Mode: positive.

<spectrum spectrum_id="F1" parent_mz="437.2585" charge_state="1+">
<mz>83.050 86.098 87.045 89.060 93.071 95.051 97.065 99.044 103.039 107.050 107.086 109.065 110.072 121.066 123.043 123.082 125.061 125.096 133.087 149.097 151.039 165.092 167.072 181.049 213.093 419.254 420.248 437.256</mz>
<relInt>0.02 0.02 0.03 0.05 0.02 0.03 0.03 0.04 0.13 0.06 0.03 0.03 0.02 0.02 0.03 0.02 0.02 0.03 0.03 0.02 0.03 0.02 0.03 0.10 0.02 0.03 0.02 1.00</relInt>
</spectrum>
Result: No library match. No formula scored well. Small ions: 107.050 C7H7O+, 103.039 C4H7O3+, 89.060 C4H9O2+. RT 173 s.

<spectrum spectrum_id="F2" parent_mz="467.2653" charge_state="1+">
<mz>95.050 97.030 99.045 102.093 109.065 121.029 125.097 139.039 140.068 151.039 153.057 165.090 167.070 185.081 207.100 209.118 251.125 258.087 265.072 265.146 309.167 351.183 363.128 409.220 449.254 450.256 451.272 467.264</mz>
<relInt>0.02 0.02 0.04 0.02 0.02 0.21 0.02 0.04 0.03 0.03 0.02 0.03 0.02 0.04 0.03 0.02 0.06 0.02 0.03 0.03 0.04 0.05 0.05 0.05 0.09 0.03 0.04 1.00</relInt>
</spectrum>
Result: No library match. Candidate ion formulas, none certain: C26H35N4O4+, score 0.67. Top candidate: [M+H]+ of C26H34N4O4. Under C26H35N4O4+: peaks explained: 449.254 C26H33N4O3+, 185.081 C9H13O4+, 151.039 C8H7O3+, 139.039 C7H7O3+, 121.029 C7H5O2+, 99.045 C5H7O2+. Neutral losses: H2O to 449.254. RT 178 s.

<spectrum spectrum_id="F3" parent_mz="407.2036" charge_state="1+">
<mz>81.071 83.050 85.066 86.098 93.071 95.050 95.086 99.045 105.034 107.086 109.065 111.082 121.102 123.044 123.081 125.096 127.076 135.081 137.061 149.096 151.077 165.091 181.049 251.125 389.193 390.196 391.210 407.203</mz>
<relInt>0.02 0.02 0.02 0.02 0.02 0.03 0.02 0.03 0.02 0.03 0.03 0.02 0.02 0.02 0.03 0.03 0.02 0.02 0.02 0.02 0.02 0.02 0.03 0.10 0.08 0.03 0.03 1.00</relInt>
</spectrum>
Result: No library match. No formula scored well. Neutral losses: H2O to 389.193. Small ions: 125.096 C8H13O+, 123.081 C8H11O+, 99.045 C5H7O2+. RT 178 s.

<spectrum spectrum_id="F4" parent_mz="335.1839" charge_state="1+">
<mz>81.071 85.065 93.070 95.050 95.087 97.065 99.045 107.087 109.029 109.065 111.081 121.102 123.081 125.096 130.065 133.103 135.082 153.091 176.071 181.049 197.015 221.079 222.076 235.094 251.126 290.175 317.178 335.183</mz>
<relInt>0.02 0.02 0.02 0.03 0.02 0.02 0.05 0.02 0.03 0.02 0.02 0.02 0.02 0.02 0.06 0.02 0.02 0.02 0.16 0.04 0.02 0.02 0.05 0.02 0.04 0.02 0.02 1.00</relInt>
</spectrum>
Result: Best ion formula, uncertain: C17H28NaO5+. This scan alone may not settle the call. RT 180 s.

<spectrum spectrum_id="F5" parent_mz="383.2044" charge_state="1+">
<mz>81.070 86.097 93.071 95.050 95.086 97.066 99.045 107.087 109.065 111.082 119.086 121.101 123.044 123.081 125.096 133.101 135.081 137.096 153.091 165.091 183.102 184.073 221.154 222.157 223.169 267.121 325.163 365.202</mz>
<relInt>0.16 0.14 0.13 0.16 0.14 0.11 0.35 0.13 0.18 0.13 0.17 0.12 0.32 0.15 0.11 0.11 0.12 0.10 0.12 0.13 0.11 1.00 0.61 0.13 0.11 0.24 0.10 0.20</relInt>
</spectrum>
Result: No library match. No formula scored well. Small ions: 119.086 C9H11+, 109.065 C7H9O+, 99.045 C5H7O2+. RT 181 s.

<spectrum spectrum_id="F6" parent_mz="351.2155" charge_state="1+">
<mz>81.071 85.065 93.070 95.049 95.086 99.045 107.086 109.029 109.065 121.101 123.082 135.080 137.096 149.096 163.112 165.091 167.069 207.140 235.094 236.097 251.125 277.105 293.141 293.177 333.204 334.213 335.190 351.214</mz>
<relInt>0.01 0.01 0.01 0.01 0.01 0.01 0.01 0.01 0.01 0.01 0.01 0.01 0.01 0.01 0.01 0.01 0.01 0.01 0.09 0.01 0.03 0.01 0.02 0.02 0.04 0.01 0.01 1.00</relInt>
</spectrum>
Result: Peaks explained: 333.204 C18H30NaO4+, 251.125 C12H20NaO4+, 235.094 C11H16NaO4+, 109.065 C7H9O+, 109.029 C6H5O2+, 99.045 C5H7O2+. Best ion formula, uncertain: C18H32NaO5+. RT 182 s.

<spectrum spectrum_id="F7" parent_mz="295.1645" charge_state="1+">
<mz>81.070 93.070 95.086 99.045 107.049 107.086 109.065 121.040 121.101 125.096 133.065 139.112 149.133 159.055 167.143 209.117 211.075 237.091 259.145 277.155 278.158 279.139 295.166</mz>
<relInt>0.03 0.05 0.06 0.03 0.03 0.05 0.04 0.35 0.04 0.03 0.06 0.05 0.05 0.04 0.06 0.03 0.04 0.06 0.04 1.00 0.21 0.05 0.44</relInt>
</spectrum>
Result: Likely metal adduct ion. RT 182 s.

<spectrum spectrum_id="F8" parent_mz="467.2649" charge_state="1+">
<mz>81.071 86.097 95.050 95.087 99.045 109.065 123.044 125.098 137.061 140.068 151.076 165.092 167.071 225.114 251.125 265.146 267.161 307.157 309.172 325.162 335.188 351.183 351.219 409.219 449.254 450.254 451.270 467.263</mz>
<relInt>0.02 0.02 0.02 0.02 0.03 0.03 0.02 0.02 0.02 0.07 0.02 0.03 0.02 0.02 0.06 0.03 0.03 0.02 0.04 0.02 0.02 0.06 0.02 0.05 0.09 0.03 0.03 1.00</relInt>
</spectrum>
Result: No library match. No formula scored well. Neutral losses: H2O to 449.254. Small ions: 165.092 C10H13O2+, 109.065 C7H9O+, 99.045 C5H7O2+. RT 183 s.

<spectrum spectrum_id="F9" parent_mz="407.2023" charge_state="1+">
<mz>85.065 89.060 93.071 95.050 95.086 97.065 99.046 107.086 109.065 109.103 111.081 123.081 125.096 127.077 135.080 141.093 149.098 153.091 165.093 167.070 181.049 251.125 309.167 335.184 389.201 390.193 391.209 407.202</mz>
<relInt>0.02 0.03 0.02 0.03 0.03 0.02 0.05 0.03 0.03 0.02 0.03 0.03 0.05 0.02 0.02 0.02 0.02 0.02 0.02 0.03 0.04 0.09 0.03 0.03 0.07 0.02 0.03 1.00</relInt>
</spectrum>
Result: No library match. No formula scored well. Small ions: 125.096 C8H13O+, 95.050 C6H7O+, 89.060 C4H9O2+. RT 184 s.

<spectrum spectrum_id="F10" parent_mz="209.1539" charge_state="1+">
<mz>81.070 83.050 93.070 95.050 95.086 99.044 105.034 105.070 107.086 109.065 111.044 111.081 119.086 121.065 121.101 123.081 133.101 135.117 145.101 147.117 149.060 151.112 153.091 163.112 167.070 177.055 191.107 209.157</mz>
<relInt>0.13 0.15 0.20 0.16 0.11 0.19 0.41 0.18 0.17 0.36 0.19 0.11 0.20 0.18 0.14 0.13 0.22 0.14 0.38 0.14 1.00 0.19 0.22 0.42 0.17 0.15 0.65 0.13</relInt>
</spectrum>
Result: Peaks explained: 163.112 C11H15O+, 145.101 C11H13+, 105.034 C7H5O+. Ion C13H21O2+, likely [M+H]+ of C13H20O2; structure open. RT 184 s.

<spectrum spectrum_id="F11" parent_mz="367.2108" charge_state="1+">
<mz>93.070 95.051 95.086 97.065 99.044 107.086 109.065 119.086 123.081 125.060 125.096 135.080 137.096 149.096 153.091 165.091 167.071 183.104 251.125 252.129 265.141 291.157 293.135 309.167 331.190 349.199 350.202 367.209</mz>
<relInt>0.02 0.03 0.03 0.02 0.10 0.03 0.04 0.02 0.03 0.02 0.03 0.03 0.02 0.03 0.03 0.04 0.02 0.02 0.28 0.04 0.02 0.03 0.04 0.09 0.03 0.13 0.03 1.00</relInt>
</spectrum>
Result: Reads as magnesium adduct ion (MgC16H36O5Cl+). RT 185 s.

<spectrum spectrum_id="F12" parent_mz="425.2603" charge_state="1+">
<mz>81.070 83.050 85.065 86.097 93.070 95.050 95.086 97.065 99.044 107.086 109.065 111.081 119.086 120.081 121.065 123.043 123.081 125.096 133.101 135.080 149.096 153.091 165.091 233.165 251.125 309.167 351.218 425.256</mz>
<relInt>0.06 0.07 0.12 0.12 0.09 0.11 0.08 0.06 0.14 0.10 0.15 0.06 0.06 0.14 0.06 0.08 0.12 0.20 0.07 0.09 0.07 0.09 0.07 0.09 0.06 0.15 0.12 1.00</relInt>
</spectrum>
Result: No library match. No formula scored well. Small ions: 125.096 C8H13O+, 120.081 C8H10N+, 109.065 C7H9O+. RT 185 s.

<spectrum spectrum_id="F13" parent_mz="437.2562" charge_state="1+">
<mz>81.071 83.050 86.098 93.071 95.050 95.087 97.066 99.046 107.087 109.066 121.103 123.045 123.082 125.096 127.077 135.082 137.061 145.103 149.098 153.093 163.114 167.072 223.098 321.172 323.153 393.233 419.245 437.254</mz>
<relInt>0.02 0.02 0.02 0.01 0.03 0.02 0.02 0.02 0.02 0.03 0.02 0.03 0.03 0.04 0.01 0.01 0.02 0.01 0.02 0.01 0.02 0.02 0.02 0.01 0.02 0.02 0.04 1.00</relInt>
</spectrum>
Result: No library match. No formula scored well. Neutral losses: H2O to 419.245. Small ions: 125.096 C8H13O+, 123.045 C7H7O2+, 95.050 C6H7O+. RT 185 s.

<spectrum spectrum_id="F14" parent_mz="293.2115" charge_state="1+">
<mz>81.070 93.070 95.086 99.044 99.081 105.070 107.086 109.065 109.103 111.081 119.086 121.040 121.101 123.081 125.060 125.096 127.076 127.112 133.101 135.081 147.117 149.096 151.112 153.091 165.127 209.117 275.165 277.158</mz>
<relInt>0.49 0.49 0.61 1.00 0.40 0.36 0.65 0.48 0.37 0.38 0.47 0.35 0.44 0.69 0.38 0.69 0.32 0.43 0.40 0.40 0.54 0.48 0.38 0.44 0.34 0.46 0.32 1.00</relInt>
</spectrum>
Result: Peaks explained: 125.096 C8H13O+, 123.081 C8H11O+, 107.086 C8H11+, 99.044 C5H7O2+. Composition C18H29O3+; not identified further. RT 186 s.

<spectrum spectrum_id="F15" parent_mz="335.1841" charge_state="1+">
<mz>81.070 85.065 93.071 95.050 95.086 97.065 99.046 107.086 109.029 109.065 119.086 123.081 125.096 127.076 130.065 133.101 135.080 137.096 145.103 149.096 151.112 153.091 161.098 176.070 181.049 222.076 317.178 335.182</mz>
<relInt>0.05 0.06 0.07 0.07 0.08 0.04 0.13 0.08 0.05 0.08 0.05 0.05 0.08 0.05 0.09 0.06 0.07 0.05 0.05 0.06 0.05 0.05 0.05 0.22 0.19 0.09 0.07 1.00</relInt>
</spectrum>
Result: Ion C17H28NaO5+, likely [M+Na]+ of C17H28O5; structure open. This scan alone may not settle the call. RT 187 s.

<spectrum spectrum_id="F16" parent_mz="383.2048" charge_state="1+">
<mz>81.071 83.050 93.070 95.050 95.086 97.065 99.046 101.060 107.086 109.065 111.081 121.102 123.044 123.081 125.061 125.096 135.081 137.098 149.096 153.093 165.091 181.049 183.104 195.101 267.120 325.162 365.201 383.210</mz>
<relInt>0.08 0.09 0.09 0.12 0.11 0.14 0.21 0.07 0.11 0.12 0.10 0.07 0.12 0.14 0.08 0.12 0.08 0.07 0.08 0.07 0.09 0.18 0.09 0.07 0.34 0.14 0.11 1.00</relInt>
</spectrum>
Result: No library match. No formula scored well. Small ions: 125.096 C8H13O+, 123.081 C8H11O+, 97.065 C6H9O+. RT 187 s.

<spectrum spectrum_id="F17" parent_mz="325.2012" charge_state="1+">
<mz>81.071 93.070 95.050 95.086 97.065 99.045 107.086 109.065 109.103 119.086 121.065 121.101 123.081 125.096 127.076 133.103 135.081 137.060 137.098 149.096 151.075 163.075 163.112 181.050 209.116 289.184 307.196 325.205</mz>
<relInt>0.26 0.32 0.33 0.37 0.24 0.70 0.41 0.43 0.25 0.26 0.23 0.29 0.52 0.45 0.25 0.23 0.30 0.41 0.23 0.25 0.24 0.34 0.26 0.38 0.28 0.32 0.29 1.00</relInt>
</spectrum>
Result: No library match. Candidate ion formulas, none certain: C18H29O5+, score 0.69. Under C18H29O5+: fragment formulas: 137.060 C8H9O2+, 125.096 C8H13O+, 123.081 C8H11O+, 109.065 C7H9O+, 107.086 C8H11+, 99.045 C5H7O2+. RT 187 s.

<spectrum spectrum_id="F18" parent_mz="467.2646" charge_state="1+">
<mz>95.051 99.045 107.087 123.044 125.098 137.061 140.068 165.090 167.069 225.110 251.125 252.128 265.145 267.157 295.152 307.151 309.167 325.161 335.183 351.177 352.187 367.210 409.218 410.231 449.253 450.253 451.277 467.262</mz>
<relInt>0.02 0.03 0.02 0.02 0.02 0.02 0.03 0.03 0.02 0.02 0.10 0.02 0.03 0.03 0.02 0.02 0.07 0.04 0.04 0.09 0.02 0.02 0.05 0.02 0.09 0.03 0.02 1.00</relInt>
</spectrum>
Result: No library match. No formula scored well. Neutral losses: H2O to 449.253. Small ions: 99.045 C5H7O2+. RT 189 s.

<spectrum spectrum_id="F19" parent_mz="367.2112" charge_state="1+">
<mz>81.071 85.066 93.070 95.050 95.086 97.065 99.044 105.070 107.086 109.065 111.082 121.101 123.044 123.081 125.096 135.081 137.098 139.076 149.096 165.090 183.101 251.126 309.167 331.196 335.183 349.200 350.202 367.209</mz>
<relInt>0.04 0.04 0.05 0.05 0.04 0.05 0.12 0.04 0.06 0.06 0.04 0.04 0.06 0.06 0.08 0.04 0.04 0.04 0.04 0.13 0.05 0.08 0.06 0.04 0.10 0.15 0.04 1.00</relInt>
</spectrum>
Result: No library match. No formula scored well. Neutral losses: H2O to 349.200. Small ions: 125.096 C8H13O+, 109.065 C7H9O+, 99.044 C5H7O2+. RT 191 s.

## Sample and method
Listed for the study as a whole: Homo sapiens, environmental samples
Acquired on: Orbitrap (Q-Exactive)
Preparation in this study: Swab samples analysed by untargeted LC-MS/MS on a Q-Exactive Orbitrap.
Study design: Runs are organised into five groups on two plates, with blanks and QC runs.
Run details: material: swab
